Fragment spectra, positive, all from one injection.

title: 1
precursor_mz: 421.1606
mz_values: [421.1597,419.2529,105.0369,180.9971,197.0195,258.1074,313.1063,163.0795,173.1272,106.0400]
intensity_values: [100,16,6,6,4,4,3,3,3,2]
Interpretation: Tentative composition C23H26NaO6+. Another ion of the same compound would help confirm this. Retention time: 4.5 min.

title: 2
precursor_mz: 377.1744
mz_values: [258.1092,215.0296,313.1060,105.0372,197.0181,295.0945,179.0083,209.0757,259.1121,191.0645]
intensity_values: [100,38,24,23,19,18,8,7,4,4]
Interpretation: Tentative formulas, best first: C16H29N2O6S+ 0.13. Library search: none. Retention time: 4.5 min.

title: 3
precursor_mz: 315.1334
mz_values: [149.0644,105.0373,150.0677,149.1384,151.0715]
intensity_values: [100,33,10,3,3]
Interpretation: Tentative composition C17H19N2O4+. A better scan would help confirm this. Some main peaks are unassigned, so the spectrum may be mixed. Retention time: 4.7 min.

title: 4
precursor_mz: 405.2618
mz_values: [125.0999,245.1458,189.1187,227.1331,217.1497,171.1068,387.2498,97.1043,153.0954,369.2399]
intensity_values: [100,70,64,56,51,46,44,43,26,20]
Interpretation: Tentative composition C24H37O5+. A better scan would help confirm this. Some main peaks are unassigned, so the spectrum may be mixed. Retention time: 4.7 min.

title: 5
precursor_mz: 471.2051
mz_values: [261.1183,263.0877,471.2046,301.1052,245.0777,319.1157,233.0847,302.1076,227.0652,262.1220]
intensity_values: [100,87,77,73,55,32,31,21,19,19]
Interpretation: Tentative composition C24H32NaO8+. A better scan would help confirm this. Estimated probability 0.59. Retention time: 4.9 min.
Peak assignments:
- 471.2046 C24H32NaO8+ precursor
- 263.0877 C12H16NaO5+
- 245.0777 C12H14NaO4+

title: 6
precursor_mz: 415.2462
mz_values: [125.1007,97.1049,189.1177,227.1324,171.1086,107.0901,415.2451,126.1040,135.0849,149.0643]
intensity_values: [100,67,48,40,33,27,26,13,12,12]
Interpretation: Tentative composition C23H36NaO5+. Another ion of the same compound would help confirm this. Some main peaks are unassigned, so the spectrum may be mixed. Retention time: 4.9 min.

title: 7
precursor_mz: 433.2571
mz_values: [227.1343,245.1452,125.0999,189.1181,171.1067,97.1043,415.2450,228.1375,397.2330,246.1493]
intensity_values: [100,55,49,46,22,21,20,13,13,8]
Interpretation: Neutral losses: H2O to 415.2450, 2 H2O to 397.2330. No confident formula. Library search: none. Retention time: 4.9 min.

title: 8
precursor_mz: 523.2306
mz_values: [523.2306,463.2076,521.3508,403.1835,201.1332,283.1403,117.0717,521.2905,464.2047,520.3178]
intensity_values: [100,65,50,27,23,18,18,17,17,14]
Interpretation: Neutral losses: C2H4O2 to 463.2076. No confident formula. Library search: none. Retention time: 5.0 min.

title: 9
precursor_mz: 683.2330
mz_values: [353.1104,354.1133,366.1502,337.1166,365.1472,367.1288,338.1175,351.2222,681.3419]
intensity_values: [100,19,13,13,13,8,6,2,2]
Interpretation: Tentative formulas, best first: C28H44O17P+ 0.13. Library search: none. Retention time: 5.2 min.

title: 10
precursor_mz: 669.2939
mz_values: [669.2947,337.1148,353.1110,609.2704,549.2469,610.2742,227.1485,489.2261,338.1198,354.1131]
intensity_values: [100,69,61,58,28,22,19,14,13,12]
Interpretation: Neutral losses: C2H4O2 to 609.2704, C6H12O6 to 489.2261. No confident formula. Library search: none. Retention time: 5.3 min.

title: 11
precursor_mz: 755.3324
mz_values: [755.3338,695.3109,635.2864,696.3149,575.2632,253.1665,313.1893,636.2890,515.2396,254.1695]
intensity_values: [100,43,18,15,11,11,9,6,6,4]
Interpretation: Neutral losses: C2H4O2 to 695.3109, C6H12O6 to 575.2632. No confident formula. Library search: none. Retention time: 5.5 min.

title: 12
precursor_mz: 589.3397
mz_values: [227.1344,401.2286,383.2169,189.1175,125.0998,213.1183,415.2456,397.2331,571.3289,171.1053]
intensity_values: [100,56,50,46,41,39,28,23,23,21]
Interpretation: Neutral losses: H2O to 571.3289. No confident formula. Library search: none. Retention time: 5.6 min.

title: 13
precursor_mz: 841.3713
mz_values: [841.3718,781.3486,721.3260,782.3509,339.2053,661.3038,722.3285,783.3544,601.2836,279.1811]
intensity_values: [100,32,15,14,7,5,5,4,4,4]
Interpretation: Neutral losses: C2H4O2 to 781.3486, C6H12O6 to 661.3038. No confident formula. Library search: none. Retention time: 5.7 min.

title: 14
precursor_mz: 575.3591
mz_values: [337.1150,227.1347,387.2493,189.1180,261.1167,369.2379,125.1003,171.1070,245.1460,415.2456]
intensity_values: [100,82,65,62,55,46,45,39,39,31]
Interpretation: No confident formula. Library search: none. Retention time: 5.7 min.

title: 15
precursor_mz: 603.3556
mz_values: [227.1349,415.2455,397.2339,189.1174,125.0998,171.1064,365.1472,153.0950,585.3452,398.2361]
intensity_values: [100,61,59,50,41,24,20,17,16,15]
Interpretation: Neutral losses: H2O to 585.3452. No confident formula. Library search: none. Retention time: 5.8 min.

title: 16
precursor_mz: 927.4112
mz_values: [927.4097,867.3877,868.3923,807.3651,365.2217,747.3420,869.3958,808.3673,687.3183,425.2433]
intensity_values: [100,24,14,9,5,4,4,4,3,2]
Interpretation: Neutral losses: C2H4O2 to 867.3877, C6H12O6 to 747.3420. No confident formula. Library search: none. Retention time: 5.8 min.

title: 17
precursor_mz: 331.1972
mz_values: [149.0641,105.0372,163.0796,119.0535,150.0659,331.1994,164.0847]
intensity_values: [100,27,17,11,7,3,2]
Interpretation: Tentative composition C14H27N4O5+. The call may need more than this one scan. Some main peaks are unassigned, so the spectrum may be mixed. Retention time: 6.4 min.

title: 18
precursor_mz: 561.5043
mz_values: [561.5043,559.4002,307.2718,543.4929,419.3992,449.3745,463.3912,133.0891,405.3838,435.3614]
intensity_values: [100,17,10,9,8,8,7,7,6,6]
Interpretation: Neutral losses: H2O to 543.4929. No confident formula. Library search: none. Retention time: 6.8 min.

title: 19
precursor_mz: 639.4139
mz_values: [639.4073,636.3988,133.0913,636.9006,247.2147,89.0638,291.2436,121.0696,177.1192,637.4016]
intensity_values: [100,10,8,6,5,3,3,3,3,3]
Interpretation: Tentative composition C33H60NaO10+. A better scan would help confirm this. Retention time: 7.0 min.

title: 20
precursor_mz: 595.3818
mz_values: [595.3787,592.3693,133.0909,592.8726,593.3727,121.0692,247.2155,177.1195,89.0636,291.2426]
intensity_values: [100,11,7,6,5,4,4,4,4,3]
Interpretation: Tentative composition C31H56NaO9+. A better scan would help confirm this. Retention time: 7.0 min.

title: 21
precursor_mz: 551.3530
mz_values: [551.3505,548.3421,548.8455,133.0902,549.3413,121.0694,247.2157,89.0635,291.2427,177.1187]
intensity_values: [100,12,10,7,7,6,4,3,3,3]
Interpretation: Tentative composition C29H52NaO8+. Another ion of the same compound would help confirm this. Retention time: 7.0 min.

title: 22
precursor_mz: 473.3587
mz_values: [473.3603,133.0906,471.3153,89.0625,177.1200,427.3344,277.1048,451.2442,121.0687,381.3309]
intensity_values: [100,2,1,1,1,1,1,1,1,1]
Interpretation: Tentative composition C30H49O4+. A better scan would help confirm this. Retention time: 7.1 min.

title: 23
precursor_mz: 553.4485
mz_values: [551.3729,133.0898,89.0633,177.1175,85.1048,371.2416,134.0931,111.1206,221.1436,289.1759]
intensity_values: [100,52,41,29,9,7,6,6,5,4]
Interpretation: Tentative composition C28H61N2O8+. Another ion of the same compound would help confirm this. Some main peaks are unassigned, so the spectrum may be mixed. Retention time: 7.2 min.

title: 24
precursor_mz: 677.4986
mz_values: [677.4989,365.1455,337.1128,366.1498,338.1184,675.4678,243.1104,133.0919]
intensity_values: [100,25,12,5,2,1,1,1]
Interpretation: Tentative composition C40H69O8+. Another ion of the same compound would help confirm this. Retention time: 7.7 min.

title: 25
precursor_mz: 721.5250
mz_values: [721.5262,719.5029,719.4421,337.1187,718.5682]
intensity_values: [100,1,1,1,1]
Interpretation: Tentative composition C40H74NaO9+. Another ion of the same compound would help confirm this. Retention time: 7.7 min.

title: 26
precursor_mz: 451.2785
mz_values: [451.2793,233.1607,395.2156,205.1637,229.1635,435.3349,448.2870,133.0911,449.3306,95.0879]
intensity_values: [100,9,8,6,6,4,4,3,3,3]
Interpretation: Tentative composition C27H40NaO4+. Another ion of the same compound would help confirm this. Retention time: 7.8 min.

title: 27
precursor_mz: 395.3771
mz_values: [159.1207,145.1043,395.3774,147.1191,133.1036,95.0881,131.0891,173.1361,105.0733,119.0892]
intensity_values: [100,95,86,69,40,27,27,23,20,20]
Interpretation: No confident formula. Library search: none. Retention time: 7.9 min.

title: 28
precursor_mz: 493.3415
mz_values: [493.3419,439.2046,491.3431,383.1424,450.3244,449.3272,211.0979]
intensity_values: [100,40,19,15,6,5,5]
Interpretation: Tentative composition C29H46N2NaO3+. Another ion of the same compound would help confirm this. Retention time: 8.0 min.

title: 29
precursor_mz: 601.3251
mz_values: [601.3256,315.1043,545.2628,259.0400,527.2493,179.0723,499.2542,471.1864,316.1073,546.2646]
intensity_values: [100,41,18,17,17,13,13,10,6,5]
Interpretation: Neutral losses: C4H8 to 545.2628. Tentative formulas, best first: C30H49O12+ 0.13. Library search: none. Retention time: 8.2 min.

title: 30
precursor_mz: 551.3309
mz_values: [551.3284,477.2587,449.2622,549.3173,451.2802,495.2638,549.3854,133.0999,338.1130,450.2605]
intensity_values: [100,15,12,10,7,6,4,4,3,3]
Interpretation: Likely formula C33H43FN2O4 ([M+H]+, ion C33H44FN2O4+). A better scan would help confirm this. Estimated probability 0.71. Retention time: 8.4 min.
Possible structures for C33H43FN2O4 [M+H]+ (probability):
- Cc1nc2c(cc(C3CCC(C)(C)CC3)n2C)c(-c2cc(F)c3c(c2C)CCCO3)c1C(OC(C)(C)C)C(=O)O: 27%
- something else: 73%
Peak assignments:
- 551.3284 C33H44FN2O4+ precursor
- 495.2638 C29H36FN2O4+ (C4H8 lost)
- 477.2587 C29H34FN2O3+ (C4H10O lost)
- 133.0999 C10H13+

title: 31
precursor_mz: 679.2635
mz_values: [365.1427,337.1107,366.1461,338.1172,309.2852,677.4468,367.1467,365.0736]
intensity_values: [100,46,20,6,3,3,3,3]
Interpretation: Tentative formulas, best first: C33H43O15+ 0.26. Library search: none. Retention time: 8.5 min.

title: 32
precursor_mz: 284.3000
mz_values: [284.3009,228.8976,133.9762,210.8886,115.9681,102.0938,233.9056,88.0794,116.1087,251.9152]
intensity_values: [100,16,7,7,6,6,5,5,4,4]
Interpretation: Reads as inorganic or metal-containing ion. A better scan would help confirm this. Estimated probability 0.76. Retention time: 8.5 min.

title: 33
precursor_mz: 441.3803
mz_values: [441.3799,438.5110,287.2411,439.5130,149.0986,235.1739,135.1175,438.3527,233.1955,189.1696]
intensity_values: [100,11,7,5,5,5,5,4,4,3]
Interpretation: No confident formula. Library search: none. Retention time: 8.9 min.

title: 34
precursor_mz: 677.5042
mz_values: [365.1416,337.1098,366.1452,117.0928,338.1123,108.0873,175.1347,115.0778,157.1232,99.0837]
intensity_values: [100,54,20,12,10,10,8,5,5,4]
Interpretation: Tentative composition C37H70N2NaO7+. A better scan would help confirm this. Retention time: 9.0 min.

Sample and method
Organism: Homo sapiens
MS platform: maXis
Preparation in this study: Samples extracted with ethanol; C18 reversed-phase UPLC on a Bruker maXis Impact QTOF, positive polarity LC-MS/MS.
Method: C18 RP-UPLC maXis Impact positive mode
Clinical group: healthy late preterm infant
Material: skin swab
Keywords: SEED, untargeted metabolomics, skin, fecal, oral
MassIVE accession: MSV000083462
